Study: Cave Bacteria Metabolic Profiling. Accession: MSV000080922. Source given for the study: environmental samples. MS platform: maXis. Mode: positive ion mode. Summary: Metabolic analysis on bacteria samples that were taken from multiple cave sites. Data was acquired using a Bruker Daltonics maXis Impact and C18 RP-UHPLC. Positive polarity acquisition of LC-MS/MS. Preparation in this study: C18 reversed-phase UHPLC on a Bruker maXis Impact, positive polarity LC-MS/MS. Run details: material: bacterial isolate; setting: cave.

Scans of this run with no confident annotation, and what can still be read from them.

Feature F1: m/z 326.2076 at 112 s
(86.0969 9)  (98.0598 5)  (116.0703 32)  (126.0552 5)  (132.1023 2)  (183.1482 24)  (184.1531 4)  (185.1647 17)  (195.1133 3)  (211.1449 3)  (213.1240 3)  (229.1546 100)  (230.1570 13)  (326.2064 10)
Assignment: Tentatively Pro-Pro-Ile, CCC(C)C(NC(=O)C1CCCN1C(=O)C1CCCN1)C(=O)O or a related isomer (C16H27N3O4, [M+H]+). Class: Polypeptides. (p = 0.51).
Peak formulas, by exact mass: 326.2064 = C16H28N3O4+ precursor | 229.1546 = C11H21N2O3+ | 185.1647 = C10H21N2O+ | 183.1482 = C10H19N2O+ | 126.0552 = C6H8NO2+ | 116.0703 = C5H10NO2+ | 98.0598 = C5H8NO+ | 86.0969 = C5H12N+
Structure candidates for C16H27N3O4 [M+H]+, most likely first: Pro-Ile-Pro, CCC(C)C(NC(=O)C1CCCN1)C(=O)N1CCCC1C(=O)O, p=20% | Pro-Pro-Ile, CCC(C)C(NC(=O)C1CCCN1C(=O)C1CCCN1)C(=O)O, p=11% | Pro-Leu-Pro, CC(C)CC(NC(=O)C1CCCN1)C(=O)N1CCCC1C(=O)O, p=8% | Pro-Pro-Leu, CC(C)CC(NC(=O)C1CCCN1C(=O)C1CCCN1)C(=O)O, p=5% | not listed, p=56%

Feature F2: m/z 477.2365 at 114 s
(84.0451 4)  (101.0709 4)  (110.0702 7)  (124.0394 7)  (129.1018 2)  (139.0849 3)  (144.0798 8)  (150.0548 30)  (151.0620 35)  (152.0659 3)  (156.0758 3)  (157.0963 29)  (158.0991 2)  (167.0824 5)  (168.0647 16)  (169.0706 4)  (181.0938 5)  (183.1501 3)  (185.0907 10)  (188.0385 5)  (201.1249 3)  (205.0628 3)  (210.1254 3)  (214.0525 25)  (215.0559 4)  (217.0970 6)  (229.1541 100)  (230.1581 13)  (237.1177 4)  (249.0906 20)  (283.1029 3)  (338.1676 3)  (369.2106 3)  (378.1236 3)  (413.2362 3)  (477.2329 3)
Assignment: Ion C20H37N4O7S+, likely [M+H]+ of C20H36N4O7S; structure open. Class: Polypeptides. (p = 0.89).
Peak formulas, by exact mass: 477.2329 = C20H37N4O7S+ precursor | 229.1541 = C11H21N2O3+ | 217.0970 = C12H13N2O2+ | 188.0385 = C7H10NO3S+ | 185.0907 = C8H13N2O3+ | 181.0938 = C4H13N4O4+ | 168.0647 = C8H10NO3+ | 167.0824 = C8H11N2O2+ | 157.0963 = C7H13N2O2+ | 150.0548 = C8H8NO2+ | 144.0798 = C10H10N+ | 124.0394 = C6H6NO2+ | 110.0702 = C5H8N3+ | 84.0451 = C4H6NO+
Structure candidates for C20H36N4O7S [M+H]+, most likely first: CCC(C)C(NC(=O)C1CCCN1C(=O)C(CCS(C)=O)NC(=O)C(N)C(C)O)C(=O)O (in silico), p=8% | CC(C)CC(NC(=O)C1CCCN1C(=O)C(CCS(C)=O)NC(=O)C(N)C(C)O)C(=O)O (in silico), p=3% | not listed, p=89%

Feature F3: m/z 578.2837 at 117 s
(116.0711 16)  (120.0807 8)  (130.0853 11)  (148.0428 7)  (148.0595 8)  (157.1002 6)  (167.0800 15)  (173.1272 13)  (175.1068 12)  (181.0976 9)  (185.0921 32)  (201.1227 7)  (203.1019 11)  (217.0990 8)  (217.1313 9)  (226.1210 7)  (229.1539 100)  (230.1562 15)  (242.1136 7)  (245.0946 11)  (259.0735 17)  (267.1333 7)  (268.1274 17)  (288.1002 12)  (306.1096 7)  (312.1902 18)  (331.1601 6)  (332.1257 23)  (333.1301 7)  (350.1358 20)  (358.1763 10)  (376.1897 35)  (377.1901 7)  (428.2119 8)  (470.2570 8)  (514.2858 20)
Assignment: Ion C24H44N5O9S+, likely [M+H]+ of C24H43N5O9S; structure open. (p = 0.85).
Peak formulas, by exact mass: 267.1333 = C13H19N2O4+ | 242.1136 = C10H16N3O4+ | 229.1539 = C11H21N2O3+ | 203.1019 = C8H15N2O4+ | 201.1227 = C9H17N2O3+ | 185.0921 = C8H13N2O3+ | 181.0976 = C9H13N2O2+ | 175.1068 = C7H15N2O3+ | 157.1002 = C12H13+ | 148.0595 = C5H10NO4+ | 148.0428 = C5H10NO2S+ | 130.0853 = C6H12NO2+ | 120.0807 = C8H10N+ | 116.0711 = C5H10NO2+

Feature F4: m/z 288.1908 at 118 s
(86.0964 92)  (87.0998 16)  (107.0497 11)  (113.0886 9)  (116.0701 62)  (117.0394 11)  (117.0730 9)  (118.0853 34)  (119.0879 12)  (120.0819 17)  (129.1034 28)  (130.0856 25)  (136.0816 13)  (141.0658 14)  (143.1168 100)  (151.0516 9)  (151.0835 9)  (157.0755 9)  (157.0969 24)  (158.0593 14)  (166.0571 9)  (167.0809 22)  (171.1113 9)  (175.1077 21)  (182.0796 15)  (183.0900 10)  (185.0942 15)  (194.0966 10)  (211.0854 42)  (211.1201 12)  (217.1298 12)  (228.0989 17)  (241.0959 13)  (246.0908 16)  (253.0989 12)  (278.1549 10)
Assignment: Ion C13H26N3O4+, likely [M+H]+ of C13H25N3O4; structure open. Class: Polypeptides. A better scan would help confirm this. (p = 0.87).
Peak formulas, by exact mass: 175.1077 = C7H15N2O3+ | 171.1113 = C8H15N2O2+ | 158.0593 = C10H8NO+ | 157.0969 = C7H13N2O2+ | 157.0755 = C10H9N2+ | 151.0516 = C7H7N2O2+ | 143.1168 = C7H15N2O+ | 141.0658 = C6H9N2O2+ | 130.0856 = C6H12NO2+ | 129.1034 = C6H13N2O+ | 120.0819 = C8H10N+ | 118.0853 = C5H12NO2+ | 116.0701 = C5H10NO2+ | 107.0497 = C7H7O+ | 86.0964 = C5H12N+
Structure candidates for C13H25N3O4 [M+H]+, most likely first: Leu-Gly-Val, CC(C)CC(N)C(=O)NCC(=O)NC(C(=O)O)C(C)C, p=22% | Ile-Gly-Val, CCC(C)C(N)C(=O)NCC(=O)NC(C(=O)O)C(C)C, p=14% | not listed, p=64%

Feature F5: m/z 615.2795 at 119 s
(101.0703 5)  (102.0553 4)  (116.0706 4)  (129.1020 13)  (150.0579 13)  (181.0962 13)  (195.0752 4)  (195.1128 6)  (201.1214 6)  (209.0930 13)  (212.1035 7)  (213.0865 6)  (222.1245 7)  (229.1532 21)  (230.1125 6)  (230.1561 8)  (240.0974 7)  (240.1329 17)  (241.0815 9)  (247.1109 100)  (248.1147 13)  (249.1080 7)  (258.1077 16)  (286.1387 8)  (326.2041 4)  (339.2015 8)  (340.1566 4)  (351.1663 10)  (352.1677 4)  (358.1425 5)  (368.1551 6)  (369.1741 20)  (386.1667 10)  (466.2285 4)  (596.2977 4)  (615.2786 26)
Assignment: Ion C26H43N6O9S+, likely [M+H]+ of C26H42N6O9S; structure open. (p = 0.78).
Peak formulas, by exact mass: 615.2786 = C26H43N6O9S+ precursor | 240.0974 = C10H14N3O4+ | 230.1125 = C9H16N3O4+ | 229.1532 = C11H21N2O3+ | 222.1245 = C11H16N3O2+ | 212.1035 = C9H14N3O3+ | 209.0930 = C10H13N2O3+ | 195.1128 = C10H15N2O2+ | 181.0962 = C9H13N2O2+ | 150.0579 = C5H12NO2S+ | 129.1020 = C6H13N2O+ | 116.0706 = C5H10NO2+ | 101.0703 = C4H9N2O+
Structure candidates for C26H42N6O9S [M+H]+, most likely first: CSCCC(NC(=O)C1CCCN1C(=O)C(CCC(=O)O)NC(=O)C(CCCCN)NC(=O)C1CCC(=O)N1)C(=O)O (in silico), p=17% | not listed, p=83%

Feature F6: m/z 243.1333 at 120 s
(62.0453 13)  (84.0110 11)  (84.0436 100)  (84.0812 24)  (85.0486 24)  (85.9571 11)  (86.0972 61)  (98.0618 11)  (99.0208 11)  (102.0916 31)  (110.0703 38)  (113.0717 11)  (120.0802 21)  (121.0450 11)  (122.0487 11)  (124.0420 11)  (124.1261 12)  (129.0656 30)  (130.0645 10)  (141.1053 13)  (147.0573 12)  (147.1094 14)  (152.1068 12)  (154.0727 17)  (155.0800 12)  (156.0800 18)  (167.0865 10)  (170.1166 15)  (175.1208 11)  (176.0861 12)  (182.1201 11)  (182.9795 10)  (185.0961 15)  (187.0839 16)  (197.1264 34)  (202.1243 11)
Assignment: Ion formula probably C11H19N2O4+. (p = 0.57).
Peak formulas, by exact mass: 197.1264 = C10H17N2O2+ | 170.1166 = C9H16NO2+ | 155.0800 = C7H11N2O2+ | 152.1068 = C9H14NO+ | 147.0573 = C8H7N2O+ | 130.0645 = C9H8N+ | 129.0656 = C5H9N2O2+ | 120.0802 = C8H10N+ | 113.0717 = C5H9N2O+ | 102.0916 = C5H12NO+ | 99.0208 = C3H3N2O2+ | 98.0618 = C5H8NO+ | 86.0972 = C5H12N+ | 84.0812 = C5H10N+ | 84.0436 = C4H6NO+

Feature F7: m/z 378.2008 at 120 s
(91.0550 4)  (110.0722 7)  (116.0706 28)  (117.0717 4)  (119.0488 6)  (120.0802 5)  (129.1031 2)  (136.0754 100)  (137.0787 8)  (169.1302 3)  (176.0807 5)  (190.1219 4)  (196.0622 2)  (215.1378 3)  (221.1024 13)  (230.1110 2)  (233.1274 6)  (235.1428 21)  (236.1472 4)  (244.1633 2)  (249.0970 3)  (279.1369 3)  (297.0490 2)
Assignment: Likely Tyr-Val-Pro, CC(C)C(NC(=O)C(N)Cc1ccc(O)cc1)C(=O)N1CCCC1C(=O)O or a close isomer (C19H27N3O5, [M+H]+). Class: Carboxylic acids and derivatives. (p = 0.76).
Peak formulas, by exact mass: 235.1428 = C13H19N2O2+ | 233.1274 = C13H17N2O2+ | 190.1219 = C12H16NO+ | 176.0807 = C9H10N3O+ | 136.0754 = C8H10NO+ | 120.0802 = C8H10N+ | 119.0488 = C8H7O+ | 116.0706 = C5H10NO2+ | 110.0722 = C5H8N3+
Structure candidates for C19H27N3O5 [M+H]+, most likely first: Tyr-Val-Pro, CC(C)C(NC(=O)C(N)Cc1ccc(O)cc1)C(=O)N1CCCC1C(=O)O, p=76% | not listed, p=24%

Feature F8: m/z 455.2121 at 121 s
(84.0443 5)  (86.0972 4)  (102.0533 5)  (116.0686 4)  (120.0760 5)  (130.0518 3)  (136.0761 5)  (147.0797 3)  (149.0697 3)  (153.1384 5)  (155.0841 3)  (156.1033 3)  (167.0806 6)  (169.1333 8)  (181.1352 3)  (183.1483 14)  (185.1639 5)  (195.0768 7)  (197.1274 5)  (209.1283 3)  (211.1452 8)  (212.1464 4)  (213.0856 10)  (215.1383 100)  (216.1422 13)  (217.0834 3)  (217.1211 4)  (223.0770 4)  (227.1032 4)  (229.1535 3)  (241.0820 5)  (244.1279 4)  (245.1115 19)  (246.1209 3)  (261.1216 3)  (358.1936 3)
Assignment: Ion C20H31N4O8+, likely [M+H]+ of C20H30N4O8; structure open. (p = 0.87).
Peak formulas, by exact mass: 241.0820 = C10H13N2O5+ | 215.1383 = C10H19N2O3+ | 211.1452 = C11H19N2O2+ | 197.1274 = C10H17N2O2+ | 195.0768 = C9H11N2O3+ | 185.1639 = C10H21N2O+ | 183.1483 = C10H19N2O+ | 169.1333 = C9H17N2O+ | 167.0806 = C8H11N2O2+ | 153.1384 = C9H17N2+ | 136.0761 = C8H10NO+ | 120.0760 = C3H10N3O2+ | 84.0443 = C4H6NO+
Structure candidates for C20H30N4O8 [M+H]+, most likely first: CC(C)C(NC(=O)C1CCCN1C(=O)C(CCC(=O)O)NC(=O)C1CCC(=O)N1)C(=O)O (in silico), p=16% | not listed, p=84%

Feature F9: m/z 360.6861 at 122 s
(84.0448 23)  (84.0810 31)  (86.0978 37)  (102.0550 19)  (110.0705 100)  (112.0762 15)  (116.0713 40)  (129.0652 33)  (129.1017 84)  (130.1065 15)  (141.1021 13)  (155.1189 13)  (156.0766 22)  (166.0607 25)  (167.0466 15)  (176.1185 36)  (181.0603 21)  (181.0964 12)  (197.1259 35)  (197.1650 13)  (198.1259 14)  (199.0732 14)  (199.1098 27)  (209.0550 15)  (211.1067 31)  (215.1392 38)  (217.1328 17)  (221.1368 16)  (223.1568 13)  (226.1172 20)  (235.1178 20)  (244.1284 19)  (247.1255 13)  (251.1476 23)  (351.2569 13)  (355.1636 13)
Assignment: Small ions: 116.0713 C5H10NO2+, 102.0550 C4H8NO2+, 86.0978 C5H12N+, 84.0810 C5H10N+. Possible markers: 86.0978 (leucine or isoleucine immonium), 84.0810 (lysine or pipecolate immonium).

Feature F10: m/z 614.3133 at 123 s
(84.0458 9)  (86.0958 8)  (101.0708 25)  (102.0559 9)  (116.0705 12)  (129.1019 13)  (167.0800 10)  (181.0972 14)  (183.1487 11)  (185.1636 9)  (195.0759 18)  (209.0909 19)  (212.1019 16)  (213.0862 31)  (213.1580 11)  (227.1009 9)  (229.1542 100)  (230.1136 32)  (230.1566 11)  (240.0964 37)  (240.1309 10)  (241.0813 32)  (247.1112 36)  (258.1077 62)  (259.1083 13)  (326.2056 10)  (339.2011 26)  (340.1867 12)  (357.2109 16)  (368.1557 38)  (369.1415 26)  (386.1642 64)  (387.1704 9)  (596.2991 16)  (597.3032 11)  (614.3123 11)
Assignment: Ion C26H44N7O10+, likely [M+H]+ of C26H43N7O10; structure open. Class: Polypeptides. (p = 0.81).
Peak formulas, by exact mass: 614.3123 = C26H44N7O10+ precursor | 596.2991 = C26H42N7O9+ | 369.1415 = C15H21N4O7+ | 247.1112 = C18H15O+ | 240.1309 = C6H18N5O5+ | 229.1542 = C11H21N2O3+ | 212.1019 = C9H14N3O3+ | 195.0759 = C9H11N2O3+ | 183.1487 = C10H19N2O+ | 181.0972 = C9H13N2O2+ | 129.1019 = C6H13N2O+ | 116.0705 = C5H10NO2+ | 102.0559 = C4H8NO2+ | 101.0708 = C4H9N2O+ | 86.0958 = C5H12N+ | 84.0458 = C4H6NO+

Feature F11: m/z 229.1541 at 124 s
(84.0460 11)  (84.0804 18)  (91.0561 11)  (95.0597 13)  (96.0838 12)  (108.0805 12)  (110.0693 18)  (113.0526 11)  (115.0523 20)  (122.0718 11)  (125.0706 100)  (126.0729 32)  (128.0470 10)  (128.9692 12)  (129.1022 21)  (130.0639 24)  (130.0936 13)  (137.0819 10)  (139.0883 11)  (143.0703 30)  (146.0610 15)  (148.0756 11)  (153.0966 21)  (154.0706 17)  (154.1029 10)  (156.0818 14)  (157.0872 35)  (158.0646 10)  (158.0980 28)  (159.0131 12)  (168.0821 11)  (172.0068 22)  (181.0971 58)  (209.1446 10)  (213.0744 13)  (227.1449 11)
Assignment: Ion formula probably C11H21N2O3+. A better scan would help confirm this. (p = 0.76).
Peak formulas, by exact mass: 181.0971 = C9H13N2O2+ | 158.0980 = C11H12N+ | 157.0872 = C8H13O3+ | 148.0756 = C9H10NO+ | 143.0703 = C7H11O3+ | 139.0883 = C7H11N2O+ | 130.0639 = C9H8N+ | 129.1022 = C6H13N2O+ | 125.0706 = C6H9N2O+ | 108.0805 = C7H10N+ | 95.0597 = C5H7N2+ | 91.0561 = C7H7+ | 84.0804 = C5H10N+ | 84.0460 = C4H6NO+

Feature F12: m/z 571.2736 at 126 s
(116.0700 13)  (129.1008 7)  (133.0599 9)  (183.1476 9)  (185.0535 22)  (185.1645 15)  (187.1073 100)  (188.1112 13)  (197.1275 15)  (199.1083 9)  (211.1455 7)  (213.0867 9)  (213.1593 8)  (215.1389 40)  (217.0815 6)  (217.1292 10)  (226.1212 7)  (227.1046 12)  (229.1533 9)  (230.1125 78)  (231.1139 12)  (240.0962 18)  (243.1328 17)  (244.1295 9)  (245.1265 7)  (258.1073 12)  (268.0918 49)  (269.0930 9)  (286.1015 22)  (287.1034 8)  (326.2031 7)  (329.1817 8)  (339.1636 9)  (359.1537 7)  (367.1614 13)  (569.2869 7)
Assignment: Ion C24H39N6O10+, likely [M+H]+ of C24H38N6O10; structure open. A better scan would help confirm this. (p = 0.73).
Peak formulas, by exact mass: 326.2031 = C11H28N5O6+ | 244.1295 = C10H18N3O4+ | 230.1125 = C9H16N3O4+ | 229.1533 = C11H21N2O3+ | 217.1292 = C8H17N4O3+ | 215.1389 = C10H19N2O3+ | 213.1593 = C11H21N2O2+ | 211.1455 = C11H19N2O2+ | 199.1083 = C9H15N2O3+ | 197.1275 = C10H17N2O2+ | 187.1073 = C8H15N2O3+ | 185.1645 = C10H21N2O+ | 133.0599 = C4H9N2O3+ | 116.0700 = C5H10NO2+

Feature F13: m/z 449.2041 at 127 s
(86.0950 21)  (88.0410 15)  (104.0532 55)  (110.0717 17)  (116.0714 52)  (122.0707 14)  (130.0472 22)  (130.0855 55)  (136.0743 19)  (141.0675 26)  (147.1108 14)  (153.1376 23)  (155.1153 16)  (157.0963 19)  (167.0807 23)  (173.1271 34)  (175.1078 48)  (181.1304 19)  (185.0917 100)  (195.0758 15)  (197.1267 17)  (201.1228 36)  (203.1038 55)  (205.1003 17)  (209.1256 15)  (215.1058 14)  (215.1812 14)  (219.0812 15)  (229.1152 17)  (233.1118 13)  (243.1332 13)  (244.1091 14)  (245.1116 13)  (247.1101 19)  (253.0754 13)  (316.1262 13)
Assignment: Ion formula probably C18H33N4O7S+. (p = 0.50).
Peak formulas, by exact mass: 247.1101 = C10H19N2O3S+ | 243.1332 = C11H19N2O4+ | 229.1152 = C5H17N4O6+ | 215.1058 = C14H15O2+ | 209.1256 = C6H17N4O4+ | 203.1038 = C8H15N2O4+ | 201.1228 = C9H17N2O3+ | 195.0758 = C9H11N2O3+ | 185.0917 = C8H13N2O3+ | 181.1304 = C5H17N4O3+ | 175.1078 = C7H15N2O3+ | 173.1271 = C8H17N2O2+ | 167.0807 = C8H11N2O2+ | 157.0963 = C7H13N2O2+ | 153.1376 = C9H17N2+ | 141.0675 = C6H9N2O2+ | 130.0855 = C6H12NO2+ | 122.0707 = C6H8N3+ | 116.0714 = C5H10NO2+ | 110.0717 = C5H8N3+ | 104.0532 = C4H10NS+ | 88.0410 = C3H6NO2+ | 86.0950 = C5H12N+
Structure candidates for C18H32N4O7S [M+H]+, most likely first: CSCCC(NC(=O)C(NC(=O)C(N)C(C)O)C(C)O)C(=O)N1CCCC1C(=O)O, p=29% | not listed, p=71%

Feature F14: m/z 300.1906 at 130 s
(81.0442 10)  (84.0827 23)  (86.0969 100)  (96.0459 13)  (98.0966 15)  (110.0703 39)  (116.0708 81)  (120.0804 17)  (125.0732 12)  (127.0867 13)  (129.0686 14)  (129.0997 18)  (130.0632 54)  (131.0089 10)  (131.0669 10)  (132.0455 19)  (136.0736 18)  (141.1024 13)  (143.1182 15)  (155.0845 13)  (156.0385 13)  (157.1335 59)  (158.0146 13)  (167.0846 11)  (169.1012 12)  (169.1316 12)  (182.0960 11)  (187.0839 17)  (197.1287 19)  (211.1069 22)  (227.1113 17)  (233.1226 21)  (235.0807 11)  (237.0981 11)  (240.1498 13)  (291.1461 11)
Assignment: Ion formula probably C14H26N3O4+. (p = 0.59).
Peak formulas, by exact mass: 211.1069 = C10H15N2O3+ | 197.1287 = C10H17N2O2+ | 182.0960 = C13H12N+ | 169.1012 = C13H13+ | 167.0846 = C13H11+ | 157.1335 = C8H17N2O+ | 155.0845 = C12H11+ | 143.1182 = C7H15N2O+ | 141.1024 = C7H13N2O+ | 132.0455 = C8H6NO+ | 131.0089 = C3H3N2O4+ | 129.0686 = C10H9+ | 127.0867 = C6H11N2O+ | 120.0804 = C8H10N+ | 116.0708 = C5H10NO2+ | 110.0703 = C5H8N3+ | 98.0966 = C6H12N+ | 96.0459 = C5H6NO+ | 86.0969 = C5H12N+ | 84.0827 = C5H10N+ | 81.0442 = C4H5N2+
Structure candidates for C14H25N3O4 [M+H]+, most likely first: Leu-Ala-Pro, CC(C)CC(N)C(=O)NC(C)C(=O)N1CCCC1C(=O)O, p=29% | Ala-Ile-Pro, CCC(C)C(NC(=O)C(C)N)C(=O)N1CCCC1C(=O)O, p=9% | Ala-Leu-Pro, CC(C)CC(NC(=O)C(C)N)C(=O)N1CCCC1C(=O)O, p=7% | Ile-Ala-Pro, CCC(C)C(N)C(=O)NC(C)C(=O)N1CCCC1C(=O)O, p=5% | not listed, p=50%

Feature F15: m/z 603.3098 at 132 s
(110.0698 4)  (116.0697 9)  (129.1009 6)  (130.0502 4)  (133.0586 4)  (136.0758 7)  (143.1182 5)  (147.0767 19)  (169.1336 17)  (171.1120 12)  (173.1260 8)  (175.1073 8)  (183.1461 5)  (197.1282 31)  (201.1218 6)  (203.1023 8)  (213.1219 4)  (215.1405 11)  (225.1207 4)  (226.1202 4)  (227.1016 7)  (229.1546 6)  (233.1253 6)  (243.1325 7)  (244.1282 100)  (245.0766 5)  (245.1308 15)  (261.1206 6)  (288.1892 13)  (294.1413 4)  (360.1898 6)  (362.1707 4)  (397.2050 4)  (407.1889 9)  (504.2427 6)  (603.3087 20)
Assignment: Likely CC(C)C(N)C(=O)N1CCCC1C(=O)NC(Cc1ccc(O)cc1)C(=O)N1CCCC1C(=O)NC(CCC(N)=O)C(=O)O or a close isomer (C29H42N6O8, [M+H]+). Class: Polypeptides. (p = 0.72).
Peak formulas, by exact mass: 603.3087 = C29H43N6O8+ precursor | 504.2427 = C24H34N5O7+ | 288.1892 = C13H26N3O4+ | 233.1253 = C8H17N4O4+ | 229.1546 = C11H21N2O3+ | 225.1207 = C6H17N4O5+ | 215.1405 = C10H19N2O3+ | 197.1282 = C10H17N2O2+ | 175.1073 = C7H15N2O3+ | 171.1120 = C8H15N2O2+ | 169.1336 = C9H17N2O+ | 147.0767 = C5H11N2O3+ | 143.1182 = C7H15N2O+ | 136.0758 = C8H10NO+ | 130.0502 = C5H8NO3+ | 116.0697 = C5H10NO2+
Structure candidates for C29H42N6O8 [M+H]+, most likely first: CC(C)C(N)C(=O)N1CCCC1C(=O)NC(Cc1ccc(O)cc1)C(=O)N1CCCC1C(=O)NC(CCC(N)=O)C(=O)O, p=72% | not listed, p=28%

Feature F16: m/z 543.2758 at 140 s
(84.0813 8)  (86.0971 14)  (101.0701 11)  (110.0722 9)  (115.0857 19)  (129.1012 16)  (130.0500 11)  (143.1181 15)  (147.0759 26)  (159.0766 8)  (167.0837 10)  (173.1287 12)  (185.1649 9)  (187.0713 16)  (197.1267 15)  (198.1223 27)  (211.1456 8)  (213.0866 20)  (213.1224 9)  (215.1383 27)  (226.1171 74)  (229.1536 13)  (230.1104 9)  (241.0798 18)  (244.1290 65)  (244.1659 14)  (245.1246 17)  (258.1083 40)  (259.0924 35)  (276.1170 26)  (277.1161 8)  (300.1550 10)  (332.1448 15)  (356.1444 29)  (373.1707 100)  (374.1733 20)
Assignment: Ion C23H39N6O9+, likely [M+H]+ of C23H38N6O9; structure open. (p = 0.88).
Peak formulas, by exact mass: 258.1083 = C10H16N3O5+ | 245.1246 = C9H17N4O4+ | 244.1659 = C11H22N3O3+ | 244.1290 = C10H18N3O4+ | 229.1536 = C11H21N2O3+ | 215.1383 = C10H19N2O3+ | 213.1224 = C10H17N2O3+ | 211.1456 = C11H19N2O2+ | 185.1649 = C10H21N2O+ | 173.1287 = C8H17N2O2+ | 167.0837 = C13H11+ | 159.0766 = C6H11N2O3+ | 147.0759 = C5H11N2O3+ | 143.1181 = C7H15N2O+ | 130.0500 = C5H8NO3+ | 129.1012 = C6H13N2O+ | 115.0857 = C5H11N2O+ | 110.0722 = C5H8N3+ | 101.0701 = C4H9N2O+ | 86.0971 = C5H12N+ | 84.0813 = C5H10N+
